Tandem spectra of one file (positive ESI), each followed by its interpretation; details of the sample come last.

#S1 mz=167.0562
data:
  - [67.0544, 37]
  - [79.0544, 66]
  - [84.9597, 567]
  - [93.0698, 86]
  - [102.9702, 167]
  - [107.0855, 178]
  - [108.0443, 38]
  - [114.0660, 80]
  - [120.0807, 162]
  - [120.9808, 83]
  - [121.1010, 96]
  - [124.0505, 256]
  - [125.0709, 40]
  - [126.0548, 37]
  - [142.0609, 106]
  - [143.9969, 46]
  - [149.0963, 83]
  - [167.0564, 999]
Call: Likely formula C6H6N4O2 ([M+H]+, ion C6H7N4O2+). Elutes at 237 s.

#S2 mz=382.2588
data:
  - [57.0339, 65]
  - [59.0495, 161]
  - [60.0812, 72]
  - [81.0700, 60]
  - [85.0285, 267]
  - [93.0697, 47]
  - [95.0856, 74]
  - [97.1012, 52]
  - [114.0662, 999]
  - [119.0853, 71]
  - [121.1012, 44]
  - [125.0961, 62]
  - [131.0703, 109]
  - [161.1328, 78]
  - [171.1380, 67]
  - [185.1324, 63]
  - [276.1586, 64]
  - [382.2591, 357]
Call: Composition C21H36NO5+; not identified further. This scan alone may not settle the call. Elutes at 237 s.

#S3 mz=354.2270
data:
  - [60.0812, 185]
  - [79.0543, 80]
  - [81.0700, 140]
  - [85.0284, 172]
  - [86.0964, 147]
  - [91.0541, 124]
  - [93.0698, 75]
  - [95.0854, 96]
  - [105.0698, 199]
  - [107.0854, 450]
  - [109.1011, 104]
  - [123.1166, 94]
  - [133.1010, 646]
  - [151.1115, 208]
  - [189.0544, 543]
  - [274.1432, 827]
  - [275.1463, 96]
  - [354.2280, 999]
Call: Likely formula C19H31NO5 ([M+H]+, ion C19H32NO5+). Estimated probability 0.81. Elutes at 238 s.
Candidates for C19H31NO5 [M+H]+, with the chance of each: CCC=CCC1C(=O)CCC1CC(=O)OC(CC(=O)[O-])C[N+](C)(C)C (in silico) (0.19) | other (0.81)
Annotated peaks: 354.2280: precursor | 274.1432: C16H20NO3+ (loss of C3H12O2) | 189.0544: C11H9O3+ | 151.1115: C10H15O+ | 133.1010: C10H13+ | 123.1166: C9H15+ | 109.1011: C8H13+ | 107.0854: C8H11+ | 105.0698: C8H9+ | 95.0854: C7H11+ | 93.0698: C7H9+ | 91.0541: C7H7+ | 86.0964: C5H12N+ | 85.0284: C4H5O2+ | 81.0700: C6H9+ | 79.0543: C6H7+ | 60.0812: C3H10N+

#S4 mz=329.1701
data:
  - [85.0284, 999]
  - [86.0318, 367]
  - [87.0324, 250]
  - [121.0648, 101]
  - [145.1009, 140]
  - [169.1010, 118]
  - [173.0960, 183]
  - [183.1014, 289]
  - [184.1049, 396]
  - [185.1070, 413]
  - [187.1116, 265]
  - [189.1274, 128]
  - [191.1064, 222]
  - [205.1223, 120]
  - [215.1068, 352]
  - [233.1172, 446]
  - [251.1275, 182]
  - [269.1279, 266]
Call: Small ions: 169.1010 C13H13+, 145.1009 C11H13+, 121.0648 C8H9O+, 85.0284 C4H5O2+. Formula candidates: C15H25N2O6+, score 0.18. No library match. Elutes at 238 s.

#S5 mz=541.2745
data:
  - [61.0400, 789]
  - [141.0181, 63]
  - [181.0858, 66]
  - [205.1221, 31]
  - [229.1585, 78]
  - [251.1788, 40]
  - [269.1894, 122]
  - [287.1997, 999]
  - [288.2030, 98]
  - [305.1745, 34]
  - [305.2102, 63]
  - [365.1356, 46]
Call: Formula candidates: C26H41N2O10+, score 0.36. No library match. Elutes at 239 s.

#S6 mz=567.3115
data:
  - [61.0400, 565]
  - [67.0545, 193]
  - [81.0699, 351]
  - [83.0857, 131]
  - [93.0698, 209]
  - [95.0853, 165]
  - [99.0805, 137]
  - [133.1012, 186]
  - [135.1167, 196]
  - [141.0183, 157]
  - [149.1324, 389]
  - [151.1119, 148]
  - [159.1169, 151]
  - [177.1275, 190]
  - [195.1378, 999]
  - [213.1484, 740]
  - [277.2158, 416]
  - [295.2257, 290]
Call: Formula candidates: C25H47N2O12+, score 0.61. Assuming C25H47N2O12+: fragment formulas: 295.2257 C18H31O3+, 277.2158 C18H29O2+, 213.1484 C12H21O3+, 195.1378 C12H19O2+, 177.1275 C12H17O+, 159.1169 C12H15+, 151.1119 C10H15O+, 149.1324 C11H17+, 141.0183 C6H5O4+, 135.1167 C10H15+, 133.1012 C10H13+, 99.0805 C6H11O+, 95.0853 C7H11+, 93.0698 C7H9+, 83.0857 C6H11+, 81.0699 C6H9+, 67.0545 C5H7+. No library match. Elutes at 239 s.

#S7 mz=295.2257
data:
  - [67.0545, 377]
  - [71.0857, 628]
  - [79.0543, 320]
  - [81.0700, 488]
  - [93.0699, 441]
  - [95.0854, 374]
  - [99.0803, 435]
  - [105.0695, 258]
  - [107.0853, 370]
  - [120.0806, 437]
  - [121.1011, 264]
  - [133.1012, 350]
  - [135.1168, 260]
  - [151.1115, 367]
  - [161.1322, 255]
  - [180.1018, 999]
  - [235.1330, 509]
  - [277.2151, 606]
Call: Losses from the precursor: H2O to 277.2151. Small ions: 161.1322 C12H17+, 135.1168 C10H15+, 133.1012 C10H13+, 121.1011 C9H13+, 107.0853 C8H11+, 105.0695 C8H9+, 99.0803 C6H11O+, 95.0854 C7H11+, 93.0699 C7H9+, 81.0700 C6H9+, 79.0543 C6H7+, 71.0857 C5H11+, 67.0545 C5H7+. Formula: undetermined. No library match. Elutes at 240 s.

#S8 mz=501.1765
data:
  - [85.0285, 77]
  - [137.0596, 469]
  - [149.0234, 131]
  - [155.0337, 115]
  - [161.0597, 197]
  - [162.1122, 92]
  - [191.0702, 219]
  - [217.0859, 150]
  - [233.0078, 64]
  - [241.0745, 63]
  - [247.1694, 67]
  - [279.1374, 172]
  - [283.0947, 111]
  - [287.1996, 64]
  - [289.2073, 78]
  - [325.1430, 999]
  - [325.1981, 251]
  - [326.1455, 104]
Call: Ion formula probably C26H29O10+. This scan alone may not settle the call. Estimated probability 0.73. Elutes at 240 s.
Annotated peaks: 325.1430: C20H21O4+ | 279.1374: C19H19O2+ | 247.1694: C16H23O2+ | 217.0859: C13H13O3+ | 191.0702: C11H11O3+ | 161.0597: C10H9O2+ | 155.0337: C7H7O4+ | 149.0234: C8H5O3+ | 137.0596: C8H9O2+ | 85.0285: C4H5O2+

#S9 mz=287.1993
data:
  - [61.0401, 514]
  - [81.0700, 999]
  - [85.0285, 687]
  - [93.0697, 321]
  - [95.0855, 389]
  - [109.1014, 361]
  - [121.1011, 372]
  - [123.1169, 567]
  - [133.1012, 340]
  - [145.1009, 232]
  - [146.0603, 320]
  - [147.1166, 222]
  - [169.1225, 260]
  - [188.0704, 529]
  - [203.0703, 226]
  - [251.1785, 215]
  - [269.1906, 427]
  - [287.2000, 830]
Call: Ion formula probably C19H27O2+. Estimated probability 0.80. Elutes at 241 s.
Annotated peaks: 287.2000: precursor | 269.1906: C19H25O+ (loss of H2O) | 251.1785: C19H23+ (loss of 2 H2O) | 169.1225: C10H17O2+ | 147.1166: C11H15+ | 145.1009: C11H13+ | 133.1012: C10H13+ | 123.1169: C9H15+ | 121.1011: C9H13+ | 109.1014: C8H13+ | 95.0855: C7H11+ | 93.0697: C7H9+ | 85.0285: C4H5O2+ | 81.0700: C6H9+

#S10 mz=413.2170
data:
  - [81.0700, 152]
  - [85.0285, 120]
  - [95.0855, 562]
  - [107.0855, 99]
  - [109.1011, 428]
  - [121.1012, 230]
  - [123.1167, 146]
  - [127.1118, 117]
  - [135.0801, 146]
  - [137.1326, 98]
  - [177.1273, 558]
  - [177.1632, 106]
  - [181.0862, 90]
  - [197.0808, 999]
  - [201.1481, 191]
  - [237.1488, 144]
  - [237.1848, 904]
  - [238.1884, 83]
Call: Likely formula C21H32O8 ([M+H]+, ion C21H33O8+). Estimated probability 0.81. Elutes at 241 s.
Annotated peaks: 237.1848: C15H25O2+ | 237.1488: C14H21O3+ | 201.1481: C11H21O3+ | 197.0808: C10H13O4+ | 181.0862: C10H13O3+ | 177.1632: C13H21+ | 177.1273: C12H17O+ | 137.1326: C10H17+ | 135.0801: C9H11O+ | 127.1118: C8H15O+ | 123.1167: C9H15+ | 121.1012: C9H13+ | 109.1011: C8H13+ | 107.0855: C8H11+ | 95.0855: C7H11+ | 85.0285: C4H5O2+ | 81.0700: C6H9+

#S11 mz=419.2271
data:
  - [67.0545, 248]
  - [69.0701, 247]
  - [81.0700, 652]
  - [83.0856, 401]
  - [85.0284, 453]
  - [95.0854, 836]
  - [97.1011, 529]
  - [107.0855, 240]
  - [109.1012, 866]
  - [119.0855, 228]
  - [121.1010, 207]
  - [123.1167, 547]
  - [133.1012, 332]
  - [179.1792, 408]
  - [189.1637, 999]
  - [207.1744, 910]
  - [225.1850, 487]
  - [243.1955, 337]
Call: Likely formula C20H34O9 ([M+H]+, ion C20H35O9+). Estimated probability 0.85. Elutes at 243 s.
Annotated peaks: 243.1955: C14H27O3+ | 225.1850: C14H25O2+ | 207.1744: C14H23O+ | 189.1637: C14H21+ | 179.1792: C13H23+ | 133.1012: C10H13+ | 123.1167: C9H15+ | 121.1010: C9H13+ | 119.0855: C9H11+ | 109.1012: C8H13+ | 107.0855: C8H11+ | 97.1011: C7H13+ | 95.0854: C7H11+ | 85.0284: C4H5O2+ | 83.0856: C6H11+ | 81.0700: C6H9+ | 69.0701: C5H9+ | 67.0545: C5H7+

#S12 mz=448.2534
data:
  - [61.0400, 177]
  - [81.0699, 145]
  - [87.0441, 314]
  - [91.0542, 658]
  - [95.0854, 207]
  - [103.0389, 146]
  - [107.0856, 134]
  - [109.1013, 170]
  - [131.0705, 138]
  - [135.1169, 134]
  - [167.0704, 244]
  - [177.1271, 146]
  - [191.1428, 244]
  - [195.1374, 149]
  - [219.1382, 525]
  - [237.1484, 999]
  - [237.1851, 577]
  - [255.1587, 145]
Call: Likely formula C21H34O9 ([M+NH4]+, ion C21H38NO9+). Estimated probability 0.78. Elutes at 243 s.
Annotated peaks: 255.1587: C14H23O4+ | 237.1851: C15H25O2+ | 237.1484: C14H21O3+ | 219.1382: C14H19O2+ | 195.1374: C12H19O2+ | 191.1428: C13H19O+ | 177.1271: C12H17O+ | 167.0704: C9H11O3+ | 135.1169: C10H15+ | 131.0705: C6H11O3+ | 109.1013: C8H13+ | 107.0856: C8H11+ | 103.0389: C4H7O3+ | 95.0854: C7H11+ | 91.0542: C7H7+ | 87.0441: C4H7O2+ | 81.0699: C6H9+

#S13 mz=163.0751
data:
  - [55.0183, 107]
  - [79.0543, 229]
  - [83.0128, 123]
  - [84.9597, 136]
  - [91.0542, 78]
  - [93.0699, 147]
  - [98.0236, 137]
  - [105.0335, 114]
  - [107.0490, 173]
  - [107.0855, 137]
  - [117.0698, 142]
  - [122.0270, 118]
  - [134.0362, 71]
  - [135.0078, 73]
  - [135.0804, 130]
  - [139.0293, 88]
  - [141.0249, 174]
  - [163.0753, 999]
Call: Losses from the precursor: CO to 135.0804, CH2O2 to 117.0698. Small ions: 135.0804 C9H11O+, 117.0698 C9H9+, 107.0855 C8H11+, 107.0490 C7H7O+, 93.0699 C7H9+, 91.0542 C7H7+, 83.0128 C4H3O2+, 79.0543 C6H7+, 55.0183 C3H3O+. Formula: undetermined. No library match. Elutes at 243 s.

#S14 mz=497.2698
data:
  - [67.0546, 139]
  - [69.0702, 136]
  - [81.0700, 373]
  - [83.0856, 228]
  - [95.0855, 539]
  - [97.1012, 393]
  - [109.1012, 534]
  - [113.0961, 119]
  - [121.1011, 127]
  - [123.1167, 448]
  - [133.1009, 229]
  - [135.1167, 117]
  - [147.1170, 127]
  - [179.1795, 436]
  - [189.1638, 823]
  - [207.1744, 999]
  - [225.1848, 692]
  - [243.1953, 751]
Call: Small ions: 147.1170 C11H15+, 135.1167 C10H15+, 133.1009 C10H13+, 123.1167 C9H15+, 121.1011 C9H13+, 113.0961 C7H13O+, 109.1012 C8H13+, 97.1012 C7H13+, 95.0855 C7H11+, 83.0856 C6H11+, 81.0700 C6H9+, 69.0702 C5H9+, 67.0546 C5H7+. Formula candidates: C21H41N2O11+, score 0.34. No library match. Elutes at 244 s.

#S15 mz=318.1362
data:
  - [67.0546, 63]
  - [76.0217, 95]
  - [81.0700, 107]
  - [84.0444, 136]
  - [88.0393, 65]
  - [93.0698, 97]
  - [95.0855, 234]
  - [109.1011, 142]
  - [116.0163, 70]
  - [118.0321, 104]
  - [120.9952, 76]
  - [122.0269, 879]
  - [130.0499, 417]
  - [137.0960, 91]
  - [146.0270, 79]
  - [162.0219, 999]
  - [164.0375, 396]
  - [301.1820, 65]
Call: Ion formula probably C14H24NO5S+. Estimated probability 0.53. Elutes at 244 s.
Annotated peaks: 164.0375: C5H10NO3S+ | 162.0219: C5H8NO3S+ | 146.0270: C5H8NO2S+ | 137.0960: C9H13O+ | 130.0499: C5H8NO3+ | 122.0269: C3H8NO2S+ | 120.9952: C3H5O3S+ | 118.0321: C4H8NOS+ | 116.0163: C4H6NOS+ | 109.1011: C8H13+ | 95.0855: C7H11+ | 93.0698: C7H9+ | 88.0393: C3H6NO2+ | 84.0444: C4H6NO+ | 81.0700: C6H9+ | 76.0217: C2H6NS+ | 67.0546: C5H7+

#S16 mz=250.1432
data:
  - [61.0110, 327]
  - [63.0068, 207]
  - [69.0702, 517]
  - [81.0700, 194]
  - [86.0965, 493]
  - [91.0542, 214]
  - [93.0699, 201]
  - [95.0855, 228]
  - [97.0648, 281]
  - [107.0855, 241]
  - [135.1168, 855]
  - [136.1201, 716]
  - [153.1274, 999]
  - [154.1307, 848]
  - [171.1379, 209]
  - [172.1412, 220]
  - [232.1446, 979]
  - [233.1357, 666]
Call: Ion formula probably C14H20NO3+. Estimated probability 0.63. Elutes at 245 s.
Annotated peaks: 153.1274: C10H17O+ (loss of C4H3NO2) | 135.1168: C10H15+ | 107.0855: C8H11+ | 97.0648: C6H9O+ | 95.0855: C7H11+ | 93.0699: C7H9+ | 91.0542: C7H7+ | 86.0965: C5H12N+ | 81.0700: C6H9+ | 69.0702: C5H9+ | 63.0068: CH3O3+

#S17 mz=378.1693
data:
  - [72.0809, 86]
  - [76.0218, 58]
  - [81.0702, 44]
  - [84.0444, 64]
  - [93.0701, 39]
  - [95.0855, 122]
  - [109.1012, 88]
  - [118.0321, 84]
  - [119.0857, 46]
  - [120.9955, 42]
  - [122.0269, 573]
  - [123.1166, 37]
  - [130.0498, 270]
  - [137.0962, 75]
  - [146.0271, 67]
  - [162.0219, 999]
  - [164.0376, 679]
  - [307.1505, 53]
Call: Small ions: 137.0962 C9H13O+, 130.0498 C5H8NO3+, 109.1012 C8H13+, 95.0855 C7H11+, 84.0444 C4H6NO+, 72.0809 C4H10N+. Formula candidates: C15H28N3O6S+, score 0.41. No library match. Elutes at 246 s.

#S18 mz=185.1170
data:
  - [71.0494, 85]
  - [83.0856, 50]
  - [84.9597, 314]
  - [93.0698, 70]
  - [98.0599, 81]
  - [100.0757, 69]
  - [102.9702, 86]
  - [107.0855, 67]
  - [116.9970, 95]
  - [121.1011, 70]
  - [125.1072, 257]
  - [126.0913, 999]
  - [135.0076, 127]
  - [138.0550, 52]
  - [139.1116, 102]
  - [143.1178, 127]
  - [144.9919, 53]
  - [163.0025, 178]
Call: Ion formula probably C10H17O3+. Some main peaks are unassigned, so the spectrum may be mixed. Elutes at 246 s.

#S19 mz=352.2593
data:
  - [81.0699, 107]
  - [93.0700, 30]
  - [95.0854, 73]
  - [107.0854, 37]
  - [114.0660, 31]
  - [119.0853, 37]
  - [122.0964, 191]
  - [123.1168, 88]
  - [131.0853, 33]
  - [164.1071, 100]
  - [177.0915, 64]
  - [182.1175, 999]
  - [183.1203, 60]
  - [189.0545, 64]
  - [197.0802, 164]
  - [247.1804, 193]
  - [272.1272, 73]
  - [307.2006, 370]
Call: Ion formula probably C19H34N3O3+. Estimated probability 0.82. Elutes at 247 s.
Annotated peaks: 307.2006: C17H27N2O3+ (loss of C2H7N) | 247.1804: C15H23N2O+ | 197.0802: C8H11N3O3+• | 189.0545: C11H9O3+ | 182.1175: C10H16NO2+ | 177.0915: C11H13O2+ | 164.1071: C10H14NO+ | 123.1168: C9H15+ | 122.0964: C8H12N+ | 95.0854: C7H11+ | 81.0699: C6H9+

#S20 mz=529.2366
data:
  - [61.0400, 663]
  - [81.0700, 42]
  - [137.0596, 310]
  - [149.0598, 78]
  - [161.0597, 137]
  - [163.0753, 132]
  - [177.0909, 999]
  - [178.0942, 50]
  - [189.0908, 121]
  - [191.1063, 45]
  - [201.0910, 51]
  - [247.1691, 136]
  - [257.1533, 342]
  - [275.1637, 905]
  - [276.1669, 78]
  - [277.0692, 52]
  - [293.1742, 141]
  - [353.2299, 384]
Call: Formula candidates: C28H37N2O6S+, score 0.22. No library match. Elutes at 247 s.

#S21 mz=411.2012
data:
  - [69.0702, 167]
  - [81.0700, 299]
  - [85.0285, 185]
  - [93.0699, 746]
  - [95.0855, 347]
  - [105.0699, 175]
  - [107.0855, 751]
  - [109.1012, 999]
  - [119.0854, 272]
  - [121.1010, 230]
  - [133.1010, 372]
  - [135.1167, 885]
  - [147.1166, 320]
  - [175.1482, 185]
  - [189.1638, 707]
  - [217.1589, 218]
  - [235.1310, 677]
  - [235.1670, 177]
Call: Ion formula probably C21H31O8+. Estimated probability 0.81. Elutes at 248 s.
Annotated peaks: 217.1589: C15H21O+ | 189.1638: C14H21+ | 175.1482: C13H19+ | 147.1166: C11H15+ | 135.1167: C10H15+ | 133.1010: C10H13+ | 121.1010: C9H13+ | 119.0854: C9H11+ | 109.1012: C8H13+ | 107.0855: C8H11+ | 105.0699: C8H9+ | 95.0855: C7H11+ | 93.0699: C7H9+ | 85.0285: C4H5O2+ | 81.0700: C6H9+ | 69.0702: C5H9+

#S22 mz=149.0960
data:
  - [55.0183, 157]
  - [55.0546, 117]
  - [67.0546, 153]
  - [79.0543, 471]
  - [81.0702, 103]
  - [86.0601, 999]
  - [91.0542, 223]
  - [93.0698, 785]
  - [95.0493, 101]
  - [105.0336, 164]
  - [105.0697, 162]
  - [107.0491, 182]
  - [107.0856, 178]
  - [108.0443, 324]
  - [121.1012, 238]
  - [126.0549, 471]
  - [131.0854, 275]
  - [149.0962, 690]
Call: Composition C10H13O+; not identified further. May be an in-source fragment. Estimated probability 1.00. Elutes at 248 s.
Annotated peaks: 149.0962: precursor | 131.0854: C10H11+ (loss of H2O) | 121.1012: C9H13+ (loss of CO) | 107.0856: C8H11+ (loss of C2H2O) | 107.0491: C7H7O+ (loss of C3H6) | 105.0697: C8H9+ (loss of C2H4O) | 105.0336: C7H5O+ (loss of C3H8) | 95.0493: C6H7O+ (loss of C4H6) | 93.0698: C7H9+ (loss of C3H4O) | 91.0542: C7H7+ (loss of C3H6O) | 81.0702: C6H9+ (loss of C4H4O) | 79.0543: C6H7+ (loss of C4H6O) | 67.0546: C5H7+ (loss of C5H6O) | 55.0546: C4H7+ (loss of C6H6O) | 55.0183: C3H3O+ (loss of C7H10)

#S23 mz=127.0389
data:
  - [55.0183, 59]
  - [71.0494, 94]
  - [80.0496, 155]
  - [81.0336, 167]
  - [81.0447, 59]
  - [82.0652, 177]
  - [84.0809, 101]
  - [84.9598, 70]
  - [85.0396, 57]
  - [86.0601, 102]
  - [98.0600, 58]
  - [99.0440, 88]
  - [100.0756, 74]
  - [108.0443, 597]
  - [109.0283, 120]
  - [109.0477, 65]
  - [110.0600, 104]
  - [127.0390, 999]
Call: Losses from the precursor: H2O to 109.0283, CO to 99.0440, CH2O2 to 81.0336. Small ions: 109.0283 C6H5O2+, 99.0440 C5H7O2+, 85.0396 C3H5N2O+, 81.0447 C4H5N2+, 81.0336 C5H5O+, 71.0494 C4H7O+, 55.0183 C3H3O+. Formula: undetermined. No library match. Elutes at 249 s.

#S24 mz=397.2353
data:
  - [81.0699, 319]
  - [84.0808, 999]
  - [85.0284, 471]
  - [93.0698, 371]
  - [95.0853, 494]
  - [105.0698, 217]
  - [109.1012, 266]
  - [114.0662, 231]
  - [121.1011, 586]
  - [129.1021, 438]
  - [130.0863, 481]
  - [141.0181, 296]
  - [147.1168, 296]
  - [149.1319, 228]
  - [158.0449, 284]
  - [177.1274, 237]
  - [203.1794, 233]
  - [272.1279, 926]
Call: Small ions: 149.1319 C11H17+, 147.1168 C11H15+, 130.0863 C6H12NO2+, 129.1021 C6H13N2O+, 121.1011 C9H13+, 114.0662 C4H8N3O+, 109.1012 C8H13+, 105.0698 C8H9+, 95.0853 C7H11+, 93.0698 C7H9+, 85.0284 C4H5O2+, 84.0808 C5H10N+, 81.0699 C6H9+. Formula: undetermined. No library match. Elutes at 250 s.

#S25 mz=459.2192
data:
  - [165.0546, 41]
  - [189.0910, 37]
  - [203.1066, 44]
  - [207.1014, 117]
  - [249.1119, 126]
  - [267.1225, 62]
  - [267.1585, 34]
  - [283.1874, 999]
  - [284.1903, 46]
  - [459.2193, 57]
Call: Likely formula C20H36O10 ([M+Na]+, ion C20H36NaO10+). This scan alone may not settle the call. Estimated probability 0.76. Elutes at 250 s.
Annotated peaks: 459.2193: precursor | 283.1874: C14H28NaO4+ | 249.1119: C14H17O4+ | 207.1014: C12H15O3+ | 203.1066: C13H15O2+ | 165.0546: C9H9O3+

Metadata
Organism or sample type: Homo sapiens
Instrument: Q Exactive
Run details: material: urine; clinical group: no diabetes, overweight; method: C18 RP-UHPLC, positive mode, Q Exactive
Data set: IIN - Seed Urine Data
MassIVE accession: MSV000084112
